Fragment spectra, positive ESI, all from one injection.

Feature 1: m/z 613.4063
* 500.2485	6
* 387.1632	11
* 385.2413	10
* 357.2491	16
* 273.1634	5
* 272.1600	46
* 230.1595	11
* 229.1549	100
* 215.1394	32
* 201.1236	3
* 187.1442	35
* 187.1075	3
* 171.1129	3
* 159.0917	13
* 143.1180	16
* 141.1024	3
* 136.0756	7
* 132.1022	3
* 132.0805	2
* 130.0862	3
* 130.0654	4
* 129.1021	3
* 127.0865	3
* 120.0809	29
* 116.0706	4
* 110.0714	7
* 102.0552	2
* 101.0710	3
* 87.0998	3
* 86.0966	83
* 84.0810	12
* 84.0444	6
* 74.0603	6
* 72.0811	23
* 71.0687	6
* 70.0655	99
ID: By mass alone: 159.0917 C10H11N2+, 86.0966 C5H12N+, 84.0810 C5H10N+, 84.0444 C4H6NO+, 74.0603 C3H8NO+, 72.0811 C4H10N+, 70.0655 C4H8N+. Possible markers: 86.0966 (leucine or isoleucine immonium), 70.0655 (proline immonium). Retention 3.0 min.

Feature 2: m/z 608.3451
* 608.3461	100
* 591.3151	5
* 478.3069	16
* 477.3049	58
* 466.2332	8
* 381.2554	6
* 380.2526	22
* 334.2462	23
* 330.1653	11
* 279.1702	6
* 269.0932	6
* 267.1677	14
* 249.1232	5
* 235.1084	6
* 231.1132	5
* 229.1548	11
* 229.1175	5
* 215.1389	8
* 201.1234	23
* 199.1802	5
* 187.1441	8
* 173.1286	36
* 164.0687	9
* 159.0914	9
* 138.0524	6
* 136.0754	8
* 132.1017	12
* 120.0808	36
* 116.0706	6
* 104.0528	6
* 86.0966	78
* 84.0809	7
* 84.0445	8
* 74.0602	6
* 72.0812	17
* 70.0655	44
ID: By mass alone: 159.0914 C10H11N2+, 116.0706 C5H10NO2+, 86.0966 C5H12N+, 84.0809 C5H10N+, 84.0445 C4H6NO+, 74.0602 C3H8NO+, 72.0812 C4H10N+, 70.0655 C4H8N+. Possible markers: 86.0966 (leucine or isoleucine immonium), 70.0655 (proline immonium). Tentative formulas, best first: C33H46N5O6+ 0.10. Retention 3.0 min.

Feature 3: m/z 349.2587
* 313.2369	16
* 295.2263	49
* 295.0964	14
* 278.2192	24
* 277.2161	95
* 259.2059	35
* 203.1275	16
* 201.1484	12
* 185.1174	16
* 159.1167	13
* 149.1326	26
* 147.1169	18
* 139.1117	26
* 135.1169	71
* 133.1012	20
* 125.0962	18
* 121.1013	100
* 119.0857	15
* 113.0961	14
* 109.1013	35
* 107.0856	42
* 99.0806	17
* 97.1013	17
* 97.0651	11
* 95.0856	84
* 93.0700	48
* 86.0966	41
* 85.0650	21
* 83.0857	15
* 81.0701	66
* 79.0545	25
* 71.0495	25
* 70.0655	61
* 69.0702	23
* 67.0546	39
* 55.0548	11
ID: Losses from the precursor: 2 H2O to 313.2369, 3 H2O to 295.2263. By mass alone: 149.1326 C11H17+, 147.1169 C11H15+, 135.1169 C10H15+, 133.1012 C10H13+, 121.1013 C9H13+, 119.0857 C9H11+, 109.1013 C8H13+, 107.0856 C8H11+, 97.1013 C7H13+, 97.0651 C6H9O+, 95.0856 C7H11+, 93.0700 C7H9+, 86.0966 C5H12N+, 83.0857 C6H11+, 81.0701 C6H9+, 79.0545 C6H7+, 71.0495 C4H7O+, 70.0655 C4H8N+, 69.0702 C5H9+, 67.0546 C5H7+, 55.0548 C4H7+. Possible markers: 86.0966 (leucine or isoleucine immonium), 70.0655 (proline immonium). Retention 3.1 min.

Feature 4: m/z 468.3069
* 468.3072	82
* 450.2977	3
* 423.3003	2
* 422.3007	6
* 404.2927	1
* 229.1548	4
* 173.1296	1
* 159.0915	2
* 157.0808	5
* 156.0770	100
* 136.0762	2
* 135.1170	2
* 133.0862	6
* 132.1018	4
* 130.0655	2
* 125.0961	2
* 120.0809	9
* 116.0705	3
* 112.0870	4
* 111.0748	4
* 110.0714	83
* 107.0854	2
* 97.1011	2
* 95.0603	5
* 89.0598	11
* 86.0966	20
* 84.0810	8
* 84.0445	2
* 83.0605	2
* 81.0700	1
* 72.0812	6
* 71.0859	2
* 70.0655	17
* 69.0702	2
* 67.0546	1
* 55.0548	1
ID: Ion formula probably C24H42N3O6+. This scan alone may not settle the call. Retention 3.1 min.
Peak formulas, by exact mass: 70.0655 = C4H8N+ | 72.0812 = C4H10N+ | 84.0810 = C5H10N+ | 86.0966 = C5H12N+ | 95.0603 = C5H7N2+ | 110.0714 = C5H8N3+ | 156.0770 = C6H10N3O2+ | 229.1548 = C11H21N2O3+ | 422.3007 = C23H40N3O4+ (loss of CH2O2) | 468.3072 = precursor

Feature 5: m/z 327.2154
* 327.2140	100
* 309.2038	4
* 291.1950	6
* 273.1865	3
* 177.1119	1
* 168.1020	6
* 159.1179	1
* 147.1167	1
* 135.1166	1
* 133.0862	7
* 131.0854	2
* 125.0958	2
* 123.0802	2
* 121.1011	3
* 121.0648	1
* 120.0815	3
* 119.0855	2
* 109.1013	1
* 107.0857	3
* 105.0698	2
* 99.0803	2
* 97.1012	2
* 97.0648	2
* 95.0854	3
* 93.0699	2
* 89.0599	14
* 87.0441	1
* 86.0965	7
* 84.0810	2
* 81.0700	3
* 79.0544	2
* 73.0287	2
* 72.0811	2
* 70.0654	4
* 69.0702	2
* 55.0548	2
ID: Losses from the precursor: H2O to 309.2038, 2 H2O to 291.1950. By mass alone: 159.1179 C12H15+, 147.1167 C11H15+, 135.1166 C10H15+, 133.0862 C6H13O3+, 131.0854 C10H11+, 121.1011 C9H13+, 119.0855 C9H11+, 109.1013 C8H13+, 107.0857 C8H11+, 105.0698 C8H9+, 97.1012 C7H13+, 95.0854 C7H11+, 93.0699 C7H9+, 89.0599 C4H9O2+, 87.0441 C4H7O2+, 86.0965 C5H12N+, 84.0810 C5H10N+, 81.0700 C6H9+, 79.0544 C6H7+, 73.0287 C3H5O2+, 72.0811 C4H10N+, 70.0654 C4H8N+, 69.0702 C5H9+, 55.0548 C4H7+. Possible markers: 133.0862 (polyethylene glycol unit), 89.0599 (polyethylene glycol unit), 86.0965 (leucine or isoleucine immonium). Retention 3.1 min.

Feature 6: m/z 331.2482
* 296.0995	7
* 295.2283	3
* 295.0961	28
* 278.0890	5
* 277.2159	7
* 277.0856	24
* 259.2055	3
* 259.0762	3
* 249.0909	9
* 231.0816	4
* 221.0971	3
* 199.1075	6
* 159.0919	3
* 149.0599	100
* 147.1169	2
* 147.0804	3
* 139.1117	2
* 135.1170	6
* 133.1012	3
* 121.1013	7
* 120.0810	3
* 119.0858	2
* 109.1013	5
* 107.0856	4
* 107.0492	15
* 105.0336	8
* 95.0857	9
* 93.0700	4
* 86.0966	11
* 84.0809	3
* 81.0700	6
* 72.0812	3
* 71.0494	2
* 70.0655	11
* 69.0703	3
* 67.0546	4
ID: By mass alone: 121.1013 C9H13+, 95.0857 C7H11+, 86.0966 C5H12N+, 81.0700 C6H9+, 70.0655 C4H8N+. Retention 3.1 min.

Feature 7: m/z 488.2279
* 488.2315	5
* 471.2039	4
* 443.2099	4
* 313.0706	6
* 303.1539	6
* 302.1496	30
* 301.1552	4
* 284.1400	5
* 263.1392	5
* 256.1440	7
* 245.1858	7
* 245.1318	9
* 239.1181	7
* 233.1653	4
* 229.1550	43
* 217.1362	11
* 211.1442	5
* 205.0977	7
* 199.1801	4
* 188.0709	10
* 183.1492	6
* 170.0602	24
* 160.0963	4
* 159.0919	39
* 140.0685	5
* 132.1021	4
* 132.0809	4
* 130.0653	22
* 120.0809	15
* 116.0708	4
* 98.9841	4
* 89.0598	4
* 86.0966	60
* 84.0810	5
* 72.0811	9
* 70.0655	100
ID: Likely NC(Cc1c[nH]c2ccccc12)C(=O)N1CCCC1C(=O)NC(Cc1c[nH]c2ccccc12)C(=O)O or a close isomer (C27H29N5O4, [M+H]+). Retention 3.1 min.
Ranked candidates for C27H29N5O4 [M+H]+: NC(Cc1c[nH]c2ccccc12)C(=O)N1CCCC1C(=O)NC(Cc1c[nH]c2ccccc12)C(=O)O (0.72) | none of these (0.28)
Peak formulas, by exact mass: 70.0655 = C4H8N+ | 72.0811 = C4H10N+ | 84.0810 = C5H10N+ | 86.0966 = C5H12N+ | 130.0653 = C9H8N+ | 132.0809 = C9H10N+ | 132.1021 = C6H14NO2+ | 159.0919 = C10H11N2+ | 170.0602 = C11H8NO+ | 183.1492 = C10H19N2O+ | 188.0709 = C11H10NO2+ | 205.0977 = C11H13N2O2+ | 211.1442 = C11H19N2O2+ | 229.1550 = C11H21N2O3+ | 233.1653 = C14H21N2O+ | 239.1181 = C15H15N2O+ | 245.1318 = C19H17+ | 256.1440 = C15H18N3O+ | 263.1392 = C14H19N2O3+ | 284.1400 = C16H18N3O2+ | 301.1552 = C17H21N2O3+ | 302.1496 = C16H20N3O3+ | 443.2099 = C26H27N4O3+ (loss of CH3NO) | 488.2315 = precursor

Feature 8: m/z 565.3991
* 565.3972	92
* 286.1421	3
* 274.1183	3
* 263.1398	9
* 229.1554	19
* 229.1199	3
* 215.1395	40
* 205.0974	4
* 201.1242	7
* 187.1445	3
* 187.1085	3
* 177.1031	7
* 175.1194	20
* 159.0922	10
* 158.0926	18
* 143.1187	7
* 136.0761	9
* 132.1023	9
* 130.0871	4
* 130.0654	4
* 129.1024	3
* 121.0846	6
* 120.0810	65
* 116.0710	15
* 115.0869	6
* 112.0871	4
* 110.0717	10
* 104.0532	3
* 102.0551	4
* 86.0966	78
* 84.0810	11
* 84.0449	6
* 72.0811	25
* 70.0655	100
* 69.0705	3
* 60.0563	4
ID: By mass alone: 143.1187 C7H15N2O+, 136.0761 C8H10NO+, 132.1023 C6H14NO2+, 116.0710 C5H10NO2+, 115.0869 C5H11N2O+, 86.0966 C5H12N+, 84.0810 C5H10N+, 84.0449 C4H6NO+, 72.0811 C4H10N+, 70.0655 C4H8N+. Possible markers: 86.0966 (leucine or isoleucine immonium), 70.0655 (proline immonium). Retention 3.1 min.

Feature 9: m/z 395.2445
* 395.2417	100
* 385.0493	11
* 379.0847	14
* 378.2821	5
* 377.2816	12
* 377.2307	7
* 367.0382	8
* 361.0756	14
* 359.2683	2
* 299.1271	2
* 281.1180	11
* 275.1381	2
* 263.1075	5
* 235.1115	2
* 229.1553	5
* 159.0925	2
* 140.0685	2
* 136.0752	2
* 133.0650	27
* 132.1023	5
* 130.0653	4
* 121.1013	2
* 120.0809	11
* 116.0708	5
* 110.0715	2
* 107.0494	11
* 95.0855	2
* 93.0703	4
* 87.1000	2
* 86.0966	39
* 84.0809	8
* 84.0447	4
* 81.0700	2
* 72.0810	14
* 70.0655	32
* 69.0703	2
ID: By mass alone: 132.1023 C6H14NO2+, 130.0653 C9H8N+, 121.1013 C9H13+, 116.0708 C5H10NO2+, 107.0494 C7H7O+, 93.0703 C7H9+, 86.0966 C5H12N+, 84.0809 C5H10N+, 84.0447 C4H6NO+, 81.0700 C6H9+, 72.0810 C4H10N+, 70.0655 C4H8N+, 69.0703 C5H9+. Possible markers: 86.0966 (leucine or isoleucine immonium), 84.0809 (lysine or pipecolate immonium), 70.0655 (proline immonium). Tentative formulas, best first: C23H31N4O2+ 0.12. Retention 3.1 min.

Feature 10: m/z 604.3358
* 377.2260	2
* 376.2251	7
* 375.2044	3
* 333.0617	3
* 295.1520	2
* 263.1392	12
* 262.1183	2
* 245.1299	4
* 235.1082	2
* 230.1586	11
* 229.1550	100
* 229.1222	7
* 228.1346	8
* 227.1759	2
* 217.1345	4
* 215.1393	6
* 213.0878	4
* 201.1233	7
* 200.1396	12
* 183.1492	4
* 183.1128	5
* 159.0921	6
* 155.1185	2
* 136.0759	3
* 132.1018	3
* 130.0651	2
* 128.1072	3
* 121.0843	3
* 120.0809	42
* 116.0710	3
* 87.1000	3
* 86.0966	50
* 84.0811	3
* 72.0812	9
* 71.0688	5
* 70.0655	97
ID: C30H46N5O8+; most likely C30H45N5O8 as [M+H]+. No structure assigned. This scan alone may not settle the call. Retention 3.1 min.
Peak formulas, by exact mass: 70.0655 = C4H8N+ | 72.0812 = C4H10N+ | 86.0966 = C5H12N+ | 159.0921 = C10H11N2+ | 183.1128 = C9H15N2O2+ | 183.1492 = C10H19N2O+ | 200.1396 = C9H18N3O2+ | 201.1233 = C9H17N2O3+ | 215.1393 = C10H19N2O3+ | 228.1346 = C10H18N3O3+ | 229.1222 = C15H17O2+ | 229.1550 = C11H21N2O3+ | 263.1392 = C14H19N2O3+

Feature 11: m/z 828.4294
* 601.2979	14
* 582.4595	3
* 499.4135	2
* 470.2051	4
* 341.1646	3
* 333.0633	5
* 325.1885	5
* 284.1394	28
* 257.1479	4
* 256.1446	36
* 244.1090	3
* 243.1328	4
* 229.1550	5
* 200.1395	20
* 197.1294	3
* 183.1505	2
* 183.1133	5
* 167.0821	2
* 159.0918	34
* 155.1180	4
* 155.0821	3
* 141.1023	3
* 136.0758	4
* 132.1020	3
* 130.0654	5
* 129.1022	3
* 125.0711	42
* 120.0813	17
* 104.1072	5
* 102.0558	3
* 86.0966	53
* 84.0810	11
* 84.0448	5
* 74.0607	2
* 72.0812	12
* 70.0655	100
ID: By mass alone: 159.0918 C10H11N2+, 130.0654 C9H8N+, 86.0966 C5H12N+, 84.0810 C5H10N+, 72.0812 C4H10N+, 70.0655 C4H8N+. Possible markers: 159.0918 (tryptophan immonium), 86.0966 (leucine or isoleucine immonium), 70.0655 (proline immonium). Retention 3.1 min.

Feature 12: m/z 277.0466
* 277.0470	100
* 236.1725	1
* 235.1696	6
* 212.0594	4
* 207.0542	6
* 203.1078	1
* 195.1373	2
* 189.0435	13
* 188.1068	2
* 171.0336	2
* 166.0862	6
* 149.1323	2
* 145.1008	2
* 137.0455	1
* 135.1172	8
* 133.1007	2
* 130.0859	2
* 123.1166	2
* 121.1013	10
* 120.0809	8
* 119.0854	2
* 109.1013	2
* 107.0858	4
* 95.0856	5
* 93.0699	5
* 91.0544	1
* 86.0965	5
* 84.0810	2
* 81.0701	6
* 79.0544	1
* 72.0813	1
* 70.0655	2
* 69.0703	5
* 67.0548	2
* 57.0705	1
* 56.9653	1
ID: By mass alone: 121.1013 C9H13+, 119.0854 C9H11+, 109.1013 C8H13+, 107.0858 C8H11+, 95.0856 C7H11+, 93.0699 C7H9+, 91.0544 C7H7+, 81.0701 C6H9+, 79.0544 C6H7+, 72.0813 C4H10N+, 70.0655 C4H8N+, 69.0703 C5H9+, 67.0548 C5H7+, 57.0705 C4H9+. Possible markers: 70.0655 (proline immonium). Retention 3.1 min.

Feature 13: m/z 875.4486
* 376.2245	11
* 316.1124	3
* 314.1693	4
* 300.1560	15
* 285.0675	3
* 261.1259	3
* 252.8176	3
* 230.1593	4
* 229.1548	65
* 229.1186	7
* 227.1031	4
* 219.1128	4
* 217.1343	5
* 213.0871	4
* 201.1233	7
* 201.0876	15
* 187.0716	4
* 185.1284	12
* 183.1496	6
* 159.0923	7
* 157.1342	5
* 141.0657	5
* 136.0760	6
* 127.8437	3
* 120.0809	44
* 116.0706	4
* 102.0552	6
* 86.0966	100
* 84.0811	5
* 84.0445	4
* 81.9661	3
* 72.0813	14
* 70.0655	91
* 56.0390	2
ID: Ion formula probably C41H63N8O13+. This scan alone may not settle the call. Retention 3.1 min.
Peak formulas, by exact mass: 70.0655 = C4H8N+ | 72.0813 = C4H10N+ | 84.0445 = C4H6NO+ | 84.0811 = C5H10N+ | 86.0966 = C5H12N+ | 102.0552 = C4H8NO2+ | 136.0760 = C8H10NO+ | 141.0657 = C6H9N2O2+ | 157.1342 = C8H17N2O+ | 159.0923 = C10H11N2+ | 183.1496 = C10H19N2O+ | 185.1284 = C9H17N2O2+ | 201.1233 = C9H17N2O3+ | 213.0871 = C9H13N2O4+ | 217.1343 = C13H17N2O+ | 219.1128 = C12H15N2O2+ | 229.1548 = C11H21N2O3+

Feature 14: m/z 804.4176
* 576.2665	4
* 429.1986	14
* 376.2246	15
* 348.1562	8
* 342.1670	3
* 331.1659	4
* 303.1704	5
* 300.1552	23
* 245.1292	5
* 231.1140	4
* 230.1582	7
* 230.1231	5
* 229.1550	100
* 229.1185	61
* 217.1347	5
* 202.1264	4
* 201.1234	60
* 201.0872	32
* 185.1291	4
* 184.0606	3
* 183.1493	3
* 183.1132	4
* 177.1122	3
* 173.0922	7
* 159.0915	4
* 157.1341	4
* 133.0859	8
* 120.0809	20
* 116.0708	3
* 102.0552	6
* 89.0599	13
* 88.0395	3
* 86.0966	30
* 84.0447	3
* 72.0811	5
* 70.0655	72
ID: By mass alone: 173.0922 C7H13N2O3+, 102.0552 C4H8NO2+, 89.0599 C4H9O2+, 86.0966 C5H12N+, 70.0655 C4H8N+. Possible markers: 86.0966 (leucine or isoleucine immonium), 70.0655 (proline immonium). Retention 3.1 min.

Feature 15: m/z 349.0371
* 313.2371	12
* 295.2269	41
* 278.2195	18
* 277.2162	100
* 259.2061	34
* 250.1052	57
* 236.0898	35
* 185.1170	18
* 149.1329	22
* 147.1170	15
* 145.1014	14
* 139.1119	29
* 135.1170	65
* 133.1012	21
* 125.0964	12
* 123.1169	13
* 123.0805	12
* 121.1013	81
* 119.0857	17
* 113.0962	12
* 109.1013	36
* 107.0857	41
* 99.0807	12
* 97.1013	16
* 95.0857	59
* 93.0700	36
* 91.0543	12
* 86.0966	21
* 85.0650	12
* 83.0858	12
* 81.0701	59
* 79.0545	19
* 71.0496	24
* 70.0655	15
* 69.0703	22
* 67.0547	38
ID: By mass alone: 147.1170 C11H15+, 145.1014 C11H13+, 135.1170 C10H15+, 133.1012 C10H13+, 125.0964 C8H13O+, 123.1169 C9H15+, 121.1013 C9H13+, 119.0857 C9H11+, 109.1013 C8H13+, 107.0857 C8H11+, 99.0807 C6H11O+, 97.1013 C7H13+, 95.0857 C7H11+, 93.0700 C7H9+, 91.0543 C7H7+, 86.0966 C5H12N+, 83.0858 C6H11+, 81.0701 C6H9+, 79.0545 C6H7+, 71.0496 C4H7O+, 70.0655 C4H8N+, 69.0703 C5H9+, 67.0547 C5H7+. Possible markers: 86.0966 (leucine or isoleucine immonium), 70.0655 (proline immonium). Retention 3.1 min.

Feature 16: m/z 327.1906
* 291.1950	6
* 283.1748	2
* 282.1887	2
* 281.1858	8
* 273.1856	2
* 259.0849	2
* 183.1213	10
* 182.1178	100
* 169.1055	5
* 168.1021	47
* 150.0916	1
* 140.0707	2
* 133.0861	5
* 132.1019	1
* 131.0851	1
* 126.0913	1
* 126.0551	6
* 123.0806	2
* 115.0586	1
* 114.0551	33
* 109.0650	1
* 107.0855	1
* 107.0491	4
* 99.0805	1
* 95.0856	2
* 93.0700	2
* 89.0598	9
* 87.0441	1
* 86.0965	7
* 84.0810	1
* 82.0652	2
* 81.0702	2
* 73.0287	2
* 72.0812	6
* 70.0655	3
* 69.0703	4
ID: Ion formula probably C16H27N2O5+. Retention 3.1 min.
Peak formulas, by exact mass: 72.0812 = C4H10N+ | 86.0965 = C5H12N+ | 89.0598 = C4H9O2+ | 114.0551 = C5H8NO2+ | 126.0551 = C6H8NO2+ | 133.0861 = C6H13O3+ | 168.1021 = C9H14NO2+ | 182.1178 = C10H16NO2+ | 281.1858 = C15H25N2O3+ (loss of CH2O2)

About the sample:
Organism: Mus musculus
Acquired on: Q Exactive
Preparation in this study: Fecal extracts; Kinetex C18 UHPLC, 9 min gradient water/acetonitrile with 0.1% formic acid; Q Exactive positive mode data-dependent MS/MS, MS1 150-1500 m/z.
Method: C18 UHPLC, Q Exactive, positive mode
Strain: C57BL/6N
Material: feces
Study: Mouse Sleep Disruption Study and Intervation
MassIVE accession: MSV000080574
